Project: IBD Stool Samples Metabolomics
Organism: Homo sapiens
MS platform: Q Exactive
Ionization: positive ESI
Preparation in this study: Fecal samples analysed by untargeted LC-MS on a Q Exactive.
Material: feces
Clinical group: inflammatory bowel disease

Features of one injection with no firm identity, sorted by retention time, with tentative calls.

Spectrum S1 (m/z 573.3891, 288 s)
59.050,25 "C3H7O+"
107.086,22 "C8H11+"
119.086,21 "C9H11+"
135.117,30 "C10H15+"
201.164,23 "C15H21+"
215.179,25 "C16H23+"
236.092,51 "C12H14NO4+"
339.268,38 "C24H35O+"
492.311,100 "C31H42NO4+ (C2H11NO2 lost)"
493.314,41
Assignment: C33H53N2O6+; most likely C33H49NO6 as [M+NH4]+. No structure assigned. Likely class: Steroids and steroid derivatives. Estimated probability 0.72.

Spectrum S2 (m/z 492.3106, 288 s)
107.086,46 "C8H11+"
121.101,46 "C9H13+"
135.117,49 "C10H15+"
147.117,45 "C11H15+"
201.164,46 "C15H21+"
215.180,51 "C16H23+"
236.092,100 "C12H14NO4+"
321.258,47 "C24H33+"
339.268,75 "C24H35O+"
492.311,60 "C31H42NO4+ (precursor)"
Assignment: C31H42NO4+; most likely C31H45NO6 as [M+H-2H2O]+. No structure assigned. Likely class: Steroids and steroid derivatives. Estimated probability 0.86.
Structure candidates for C31H45NO6 [M+H-2H2O]+, most likely first: 12% CC(CCC(=O)Nc1ccc(O)c(C(=O)O)c1)C1CCC2C3CCC4CC(O)CCC4(C)C3CC(O)C12C (in silico); 5% CC(CCC(=O)Nc1ccc(O)c(C(=O)O)c1)C1CCC2C3C(O)CC4CC(O)CCC4(C)C3CCC12C; 83% other

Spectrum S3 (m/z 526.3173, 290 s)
145.101,70 "C11H13+"
147.117,14 "C11H15+"
149.133,30 "C11H17+"
199.149,15 "C15H19+"
201.164,14 "C15H21+"
309.258,100 "C23H33+"
310.261,27
337.253,21 "C24H33O+"
355.263,41 "C24H35O2+"
356.267,13
Assignment: C31H44NO6+; most likely C31H45NO7 as [M+H-H2O]+. No structure assigned. A better scan would help confirm this. Estimated probability 0.73.
Structure candidates for C31H45NO7 [M+H-H2O]+, most likely first: 14% CC(CCC(=O)Nc1ccc(O)c(C(=O)O)c1)C1CCC2C3C(O)CC4CC(O)CCC4(C)C3CC(O)C12C (in silico); 86% other

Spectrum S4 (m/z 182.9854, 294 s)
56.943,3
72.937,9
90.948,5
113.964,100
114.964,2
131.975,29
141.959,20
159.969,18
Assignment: Reads as inorganic or metal-containing ion. Estimated probability 0.80.

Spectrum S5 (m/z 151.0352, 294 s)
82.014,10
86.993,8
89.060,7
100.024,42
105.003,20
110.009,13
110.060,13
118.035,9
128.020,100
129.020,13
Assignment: Probably not a sample metabolite as such: magnesium adduct ion, MgC5H7N2O2+. Estimated probability 0.79.

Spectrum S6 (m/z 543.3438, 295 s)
145.101,47 "C11H13+"
147.117,13 "C11H15+"
149.133,20 "C11H17+"
309.258,100 "C23H33+"
310.261,25
337.253,22 "C24H33O+"
355.263,45 "C24H35O2+"
356.267,12
373.274,21 "C24H37O3+"
526.318,31 "C31H44NO6+ (NH3 lost)"
Assignment: Best ion formula, uncertain: C31H47N2O6+. Estimated probability 0.56.
Structure candidates for C31H43NO6 [M+NH4]+, most likely first: 6% Cc1ccc(OC(=O)CCC(C)C2CCC3C4CCC5CC(O)CCC5(C)C4CC(=O)C23C)c([N+](=O)[O-])c1 (in silico); 4% CC(CCC(=O)Nc1ccc(O)c(C(=O)O)c1)C1CCC2C3CCC4CC(O)CCC4(C)C3CC(=O)C12C (in silico); 90% other

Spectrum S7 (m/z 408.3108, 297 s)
107.086,6 "C8H11+"
213.164,10 "C16H21+"
319.242,10 "C24H31+ (H11NO4 lost)"
337.253,46 "C24H33O+ (H9NO3 lost)"
338.256,13
355.263,100 "C24H35O2+ (2 H2O + NH3 lost)"
356.267,29
373.274,34 "C24H37O3+ (H2O + NH3 lost)"
374.277,10
408.311,7 "C24H42NO4+ (precursor)"
Assignment: Tentatively 7alpha-hydroxy-3-oxo-5beta-cholan-24-oate, CC(CCC(=O)O)C1CCC2C3C(O)CC4CC(=O)CCC4(C)C3CCC12C or a related isomer (C24H38O4, [M+NH4]+). Likely class: Steroids and steroid derivatives. Estimated probability 0.69.
Structure candidates for C24H38O4 [M+NH4]+, most likely first: 41% 7alpha-hydroxy-3-oxo-5beta-cholan-24-oate, CC(CCC(=O)O)C1CCC2C3C(O)CC4CC(=O)CCC4(C)C3CCC12C; 24% 12alpha-hydroxy-3-oxo-5beta-cholan-24-oate, CC(CCC(=O)O)C1CCC2C3CCC4CC(=O)CCC4(C)C3CC(O)C12C; 6% 3beta-Hydroxy-11-oxo-5beta-cholan-24-oic Acid, CC(CCC(=O)O)C1CCC2C3CCC4CC(O)CCC4(C)C3C(=O)CC12C; 5% CC(CCC(=O)O)C1CCC2C3CC(=O)C4CC(O)CCC4(C)C3CCC12C; 24% other

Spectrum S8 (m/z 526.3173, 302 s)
81.070,32 "C6H9+"
95.086,29 "C7H11+"
107.086,29 "C8H11+"
145.102,71 "C11H13+"
147.117,32 "C11H15+"
149.133,38 "C11H17+"
236.092,44 "C12H14NO4+"
309.258,100 "C23H33+"
337.253,32 "C24H33O+"
355.263,48 "C24H35O2+"
Assignment: Best ion formula, uncertain: C31H44NO6+. This ion alone may not settle the call. Estimated probability 0.79.

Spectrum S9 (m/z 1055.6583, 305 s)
135.117,18 "C10H15+"
147.117,13 "C11H15+"
161.133,15 "C12H17+"
215.180,21 "C16H23+"
236.092,24 "C12H14NO4+"
321.258,24 "C24H33+"
339.268,41 "C24H35O+"
492.311,100 "C31H42NO4+"
493.315,31
510.323,20 "C31H44NO5+"
Assignment: Best ion formula, uncertain: C62H91N2O12+. Likely class: Steroids and steroid derivatives. Estimated probability 0.86.
Structure candidates for C31H45NO6 [2M+H]+, most likely first: 12% CC(CCC(=O)Nc1ccc(O)c(C(=O)O)c1)C1CCC2C3CCC4CC(O)CCC4(C)C3CC(O)C12C (in silico); 6% CC(CCC(=O)Nc1ccc(O)c(C(=O)O)c1)C1CCC2C3C(O)CC4CC(O)CCC4(C)C3CCC12C; 4% CC(CCC(=O)c1ccc(O)c(C(=O)O)c1N)C1CCC2C3C(O)CC4CC(O)CCC4(C)C3CCC12C; 78% other

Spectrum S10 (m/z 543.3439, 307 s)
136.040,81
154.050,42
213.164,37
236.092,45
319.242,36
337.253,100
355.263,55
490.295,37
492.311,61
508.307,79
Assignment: Losses from the precursor: H2O + NH3 to 508.307. By mass alone: 154.050 C7H8NO3+. Candidate ion formulas, none certain: C31H47N2O6+, score 0.24.

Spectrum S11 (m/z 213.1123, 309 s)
73.065,88 "C4H9O+"
81.034,11 "C5H5O+"
88.076,25
97.065,23 "C6H9O+"
109.029,25 "C6H5O2+"
124.052,16 "C7H8O2+•"
139.039,50 "C7H7O3+ (C4H10O lost)"
141.055,100 "C7H9O3+ (C4H8O lost)"
142.058,11
213.113,80 "C11H17O4+ (precursor)"
Assignment: C11H17O4+; most likely C11H16O4 as [M+H]+. No structure assigned. Estimated probability 0.82.

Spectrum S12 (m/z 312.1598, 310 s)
69.070,22 "C5H9+"
112.076,60 "C6H10NO+"
141.070,21 "C11H9+"
169.065,56 "C12H9O+"
197.060,24 "C13H9O2+"
199.076,19 "C13H11O2+"
227.070,100 "C14H11O3+ (C5H11N lost)"
293.211,26
295.227,38
312.160,23 "C19H22NO3+ (precursor)"
Assignment: Tentatively Piperettine, O=C(C=CC=CC=Cc1ccc2c(c1)OCO2)N1CCCCC1 (C19H21NO3, [M+H]+). Likely class: Benzodioxoles. Estimated probability 0.54.
Structure candidates for C19H21NO3 [M+H]+, most likely first: 54% Piperettine, O=C(C=CC=CC=Cc1ccc2c(c1)OCO2)N1CCCCC1; 46% other

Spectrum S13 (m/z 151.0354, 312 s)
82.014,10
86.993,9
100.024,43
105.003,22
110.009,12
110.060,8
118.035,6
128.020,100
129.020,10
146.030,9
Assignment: Probably not a sample metabolite as such: magnesium adduct ion, MgC5H7N2O2+. Estimated probability 0.79.

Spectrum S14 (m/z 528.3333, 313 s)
107.086,33 "C8H11+"
135.117,37 "C10H15+"
147.117,29 "C11H15+"
161.133,28 "C12H17+"
215.180,36 "C16H23+"
236.092,50 "C12H14NO4+"
321.258,43 "C24H33+"
339.268,67 "C24H35O+"
492.311,100 "C31H42NO4+ (2 H2O lost)"
493.315,35
Assignment: C31H46NO6+; most likely C31H45NO6 as [M+H]+. No structure assigned. Likely class: Steroids and steroid derivatives. Estimated probability 0.89.
Structure candidates for C31H45NO6 [M+H]+, most likely first: 15% CC(CCC(=O)Nc1ccc(O)c(C(=O)O)c1)C1CCC2C3CCC4CC(O)CCC4(C)C3CC(O)C12C (in silico); 6% CC(CCC(=O)Nc1ccc(O)c(C(=O)O)c1)C1CCC2C3C(O)CC4CC(O)CCC4(C)C3CCC12C; 79% other

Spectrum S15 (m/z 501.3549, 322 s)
67.055,4 "C5H7+"
91.888,5
91.890,7
93.070,4 "C7H9+"
97.065,4 "C6H9O+"
121.101,5 "C9H13+"
133.101,4 "C10H13+"
300.051,4
337.272,6 "C19H38NaO3+"
501.355,100 "C29H50NaO5+ (precursor)"
Assignment: C29H50NaO5+; most likely C29H50O5 as [M+Na]+. No structure assigned. Likely class: Prenol lipids. This ion alone may not settle the call. Estimated probability 0.92.

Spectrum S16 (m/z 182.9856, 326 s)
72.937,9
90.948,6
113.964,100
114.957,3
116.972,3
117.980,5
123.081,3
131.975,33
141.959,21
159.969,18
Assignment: Reads as inorganic or metal-containing ion. Estimated probability 0.80.

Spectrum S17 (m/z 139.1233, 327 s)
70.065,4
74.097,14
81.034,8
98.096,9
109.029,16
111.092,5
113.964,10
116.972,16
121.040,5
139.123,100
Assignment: Best ion formula, uncertain: C8H15N2+. The call may need more than this one scan.

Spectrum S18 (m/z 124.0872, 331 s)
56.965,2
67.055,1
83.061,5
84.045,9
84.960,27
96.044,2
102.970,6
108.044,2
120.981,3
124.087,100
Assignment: Best ion formula, uncertain: C6H10N3+. The call may need more than this one scan.

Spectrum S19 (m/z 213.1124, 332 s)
73.065,90 "C4H9O+"
88.076,34
97.065,20 "C6H9O+"
100.112,19
109.029,29 "C6H5O2+"
124.052,16 "C7H8O2+•"
125.060,12 "C7H9O2+ (C4H8O2 lost)"
139.039,51 "C7H7O3+ (C4H10O lost)"
141.055,100 "C7H9O3+ (C4H8O lost)"
213.113,90 "C11H17O4+ (precursor)"
Assignment: C11H17O4+; most likely C11H16O4 as [M+H]+. No structure assigned. Estimated probability 0.71.

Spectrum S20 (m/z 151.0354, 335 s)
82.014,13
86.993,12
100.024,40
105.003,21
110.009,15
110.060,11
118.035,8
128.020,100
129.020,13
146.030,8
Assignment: Probably not a sample metabolite as such: magnesium adduct ion, MgC5H7N2O2+. Estimated probability 0.79.

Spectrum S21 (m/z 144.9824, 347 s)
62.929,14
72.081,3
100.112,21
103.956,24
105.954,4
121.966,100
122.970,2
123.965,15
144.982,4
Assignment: Reads as inorganic or metal-containing ion. Estimated probability 0.80.

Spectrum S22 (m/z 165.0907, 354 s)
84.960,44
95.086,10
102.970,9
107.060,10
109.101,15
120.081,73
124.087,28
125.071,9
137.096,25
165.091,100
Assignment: Losses from the precursor: CO to 137.096. By mass alone: 137.096 C9H13O+, 125.071 C6H9N2O+, 124.087 C6H10N3+, 120.081 C8H10N+, 109.101 C8H13+, 107.060 C6H7N2+, 95.086 C7H11+. Possible markers: 120.081 (phenylalanine immonium).

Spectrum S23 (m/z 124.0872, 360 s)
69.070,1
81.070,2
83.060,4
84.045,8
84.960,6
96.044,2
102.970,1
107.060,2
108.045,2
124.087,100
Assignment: Best ion formula, uncertain: C6H10N3+.

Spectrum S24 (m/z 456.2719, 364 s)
91.889,1
438.262,20 "C25H37NNaO4+ (H2O lost)"
439.265,5
440.268,1
456.272,100 "C25H39NNaO5+ (precursor)"
Assignment: Best ion formula, uncertain: C25H39NNaO5+. Estimated probability 0.74.

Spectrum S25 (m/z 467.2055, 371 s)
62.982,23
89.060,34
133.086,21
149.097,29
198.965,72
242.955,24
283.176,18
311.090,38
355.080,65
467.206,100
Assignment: By mass alone: 149.097 C10H13O+, 133.086 C6H13O3+, 89.060 C4H9O2+. Possible markers: 133.086 (polyethylene glycol unit), 89.060 (polyethylene glycol unit).

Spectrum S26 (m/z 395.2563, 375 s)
57.034,17 "C3H5O+"
57.070,25 "C4H9+"
89.060,41 "C4H9O2+"
95.086,17 "C7H11+"
98.984,54 "H4O4P+"
113.000,28 "CH6O4P+"
155.010,100 "C3H8O5P+"
169.026,44 "C4H10O5P+"
195.123,25
373.188,16
Assignment: Tentatively the lipid LPA O-16:1 (C19H39O6P, [M+H]+). Estimated probability 0.59.

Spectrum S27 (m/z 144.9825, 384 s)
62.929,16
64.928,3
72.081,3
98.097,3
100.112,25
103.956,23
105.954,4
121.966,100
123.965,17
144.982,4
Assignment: Reads as inorganic or metal-containing ion. Estimated probability 0.80.

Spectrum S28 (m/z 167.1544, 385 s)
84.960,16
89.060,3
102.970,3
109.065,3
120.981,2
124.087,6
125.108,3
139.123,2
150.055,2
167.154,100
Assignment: Best ion formula, uncertain: C10H19N2+. The call may need more than this one scan.

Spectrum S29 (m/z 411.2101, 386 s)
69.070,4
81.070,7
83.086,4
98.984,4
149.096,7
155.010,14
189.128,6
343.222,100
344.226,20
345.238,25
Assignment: By mass alone: 149.096 C10H13O+, 81.070 C6H9+. Candidate ion formulas, none certain: C18H32N2NaO7+, score 0.11.

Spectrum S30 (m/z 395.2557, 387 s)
57.070,27 "C4H9+"
83.086,19 "C6H11+"
89.060,50 "C4H9O2+"
97.101,22 "C7H13+"
98.984,39 "H4O4P+"
113.000,30 "CH6O4P+"
133.086,30 "C6H13O3+"
155.011,100 "C3H8O5P+"
169.026,47 "C4H10O5P+"
195.123,49
Assignment: Tentatively the lipid LPA O-16:1 (C19H39O6P, [M+H]+). Estimated probability 0.61.

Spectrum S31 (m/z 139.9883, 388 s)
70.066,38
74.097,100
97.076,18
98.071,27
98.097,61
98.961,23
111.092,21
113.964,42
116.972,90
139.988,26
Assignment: Reads as inorganic or metal-containing ion. A better scan would help confirm this. Estimated probability 0.78.

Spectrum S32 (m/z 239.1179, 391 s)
89.060,16
90.977,19
118.065,8 "C8H8N+"
123.081,8 "C8H11O+"
133.086,9
146.060,26 "C9H8NO+ (C6H7N lost)"
147.068,28 "C9H9NO+•"
198.092,11 "C13H12NO+ (C2H3N lost)"
211.123,8 "C14H15N2+ (CO lost)"
239.118,100 "C15H15N2O+ (precursor)"
Assignment: Best ion formula, uncertain: C15H15N2O+. The call may need more than this one scan. Estimated probability 0.84.

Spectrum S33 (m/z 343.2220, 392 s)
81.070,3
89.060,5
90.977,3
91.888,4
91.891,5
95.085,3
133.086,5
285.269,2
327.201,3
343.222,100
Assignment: Best ion formula, uncertain: C17H31N2O5+. A better scan would help confirm this.

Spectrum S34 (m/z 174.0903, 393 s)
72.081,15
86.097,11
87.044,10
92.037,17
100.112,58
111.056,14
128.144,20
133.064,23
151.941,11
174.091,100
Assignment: By mass alone: 100.112 C6H14N+, 86.097 C5H12N+, 72.081 C4H10N+. Possible markers: 86.097 (leucine or isoleucine immonium).
